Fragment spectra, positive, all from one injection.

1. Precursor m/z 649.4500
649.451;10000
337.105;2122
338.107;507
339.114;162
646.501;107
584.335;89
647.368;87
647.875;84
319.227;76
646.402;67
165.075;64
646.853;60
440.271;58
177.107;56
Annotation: Tentative composition C32H66NaO11+. This ion alone may not settle the call. RT = 4.7 min

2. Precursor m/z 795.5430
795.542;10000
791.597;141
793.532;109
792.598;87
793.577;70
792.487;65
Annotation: Tentative composition C39H80NaO14+. This ion alone may not settle the call. RT = 4.8 min

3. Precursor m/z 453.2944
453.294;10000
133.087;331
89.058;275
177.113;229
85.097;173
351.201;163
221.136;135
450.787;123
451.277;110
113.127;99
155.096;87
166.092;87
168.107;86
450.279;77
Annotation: By mass alone: 89.058 C4H9O2+. Often a marker: 89.058 (polyethylene glycol unit); isomers are possible. Formula: undetermined. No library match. RT = 4.8 min

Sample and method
Source: Homo sapiens
Instrument: maXis
Run details: clinical group: healthy; material: feces
Project: DrugMetabolism
Repository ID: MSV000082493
